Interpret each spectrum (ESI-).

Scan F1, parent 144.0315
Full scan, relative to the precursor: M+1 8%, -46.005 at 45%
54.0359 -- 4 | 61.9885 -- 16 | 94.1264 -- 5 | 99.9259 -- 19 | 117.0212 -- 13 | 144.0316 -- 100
Best ion formula, uncertain: C6H2N5-. Retention 1.7 min. CE 40.

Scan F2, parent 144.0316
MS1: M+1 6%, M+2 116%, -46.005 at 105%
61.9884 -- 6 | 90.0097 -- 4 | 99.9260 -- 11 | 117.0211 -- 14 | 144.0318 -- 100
Best ion formula, uncertain: C6H2N5-. Retention 1.8 min. CE 40.
Assigned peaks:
m/z 144.0318 precursor
m/z 90.0097 C4N3-

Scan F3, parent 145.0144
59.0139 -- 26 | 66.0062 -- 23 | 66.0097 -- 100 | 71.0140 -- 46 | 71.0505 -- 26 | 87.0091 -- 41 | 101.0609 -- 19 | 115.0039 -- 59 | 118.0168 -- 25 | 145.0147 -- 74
Ion formula C5H5O5-; adduct and structure open. The spectrum may be mixed. Retention 1.8 min. CE 40.

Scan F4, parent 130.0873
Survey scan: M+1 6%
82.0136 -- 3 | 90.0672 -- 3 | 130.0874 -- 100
Best ion formula, uncertain: C6H12NO2-. This scan alone may not settle the call. Retention 1.8 min. CE 20.

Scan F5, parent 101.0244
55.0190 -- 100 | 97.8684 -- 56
Ion formula C4H5O3-; adduct and structure open. This scan alone may not settle the call. The spectrum may be mixed. Retention 1.8 min. CE 40.
Assigned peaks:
m/z 55.0190 C3H3O-

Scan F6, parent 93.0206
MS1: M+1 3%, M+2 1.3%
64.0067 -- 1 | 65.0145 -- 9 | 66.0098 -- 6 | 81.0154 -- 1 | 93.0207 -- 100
C3HN4-; most likely C3H2N4 as [M-H]-. No structure assigned. Retention 1.8 min. CE 40.

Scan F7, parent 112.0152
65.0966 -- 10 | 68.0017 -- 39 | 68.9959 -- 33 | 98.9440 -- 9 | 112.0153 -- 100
C3H2N3O2-; most likely C3H3N3O2 as [M-H]-. No structure assigned. The spectrum may be mixed. Retention 1.8 min. CE 40.

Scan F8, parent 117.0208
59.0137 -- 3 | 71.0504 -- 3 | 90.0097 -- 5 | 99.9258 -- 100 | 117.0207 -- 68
Reads as inorganic or metal-containing ion. The spectrum may be mixed. Retention 1.7 min. CE 40.

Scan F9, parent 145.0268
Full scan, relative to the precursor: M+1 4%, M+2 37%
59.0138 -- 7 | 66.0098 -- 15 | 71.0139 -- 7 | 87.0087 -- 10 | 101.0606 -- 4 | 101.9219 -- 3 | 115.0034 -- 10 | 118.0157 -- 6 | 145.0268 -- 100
C5HN6-; most likely C5H2N6 as [M-H]-. No structure assigned. Retention 1.8 min. CE 40.

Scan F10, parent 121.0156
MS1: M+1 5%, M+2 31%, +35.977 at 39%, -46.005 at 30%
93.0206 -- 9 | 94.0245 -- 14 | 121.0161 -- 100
Best ion formula, uncertain: C4HN4O-. This scan alone may not settle the call. Retention 1.7 min. CE 40.

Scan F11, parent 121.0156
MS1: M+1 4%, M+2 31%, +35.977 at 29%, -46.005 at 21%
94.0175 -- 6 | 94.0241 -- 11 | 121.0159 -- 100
Best ion formula, uncertain: C4HN4O-. This scan alone may not settle the call. Retention 1.8 min. CE 40.

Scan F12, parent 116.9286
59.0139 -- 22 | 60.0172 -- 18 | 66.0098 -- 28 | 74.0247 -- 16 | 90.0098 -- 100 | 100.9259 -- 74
Unknown. Retention 1.8 min. CE 40.

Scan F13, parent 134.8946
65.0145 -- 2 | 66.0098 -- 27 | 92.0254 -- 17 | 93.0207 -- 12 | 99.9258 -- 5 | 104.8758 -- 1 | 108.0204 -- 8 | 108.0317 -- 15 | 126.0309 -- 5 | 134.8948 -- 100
No confident match or formula. The spectrum may be mixed. Retention 1.8 min. CE 40.

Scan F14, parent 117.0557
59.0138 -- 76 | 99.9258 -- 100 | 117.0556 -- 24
Ion formula C5H9O3-; adduct and structure open. The spectrum may be mixed. Retention 1.8 min. CE 40.

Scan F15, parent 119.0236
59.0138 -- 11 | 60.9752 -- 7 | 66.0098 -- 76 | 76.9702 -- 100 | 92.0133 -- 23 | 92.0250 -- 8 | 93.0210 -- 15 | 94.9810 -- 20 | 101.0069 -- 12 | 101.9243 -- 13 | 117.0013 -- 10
By mass alone: 59.0138 C2H3O2-. The spectrum may be mixed. Retention 1.7 min. CE 40.

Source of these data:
Instrument: Thermo Orbitrap Exploris 120
Run details: run type: pooled QC; chromatography: HILIC; Premier ZHILIC column (2.1 × 100 mm, 1.7 μm); material: Colon
Dataset: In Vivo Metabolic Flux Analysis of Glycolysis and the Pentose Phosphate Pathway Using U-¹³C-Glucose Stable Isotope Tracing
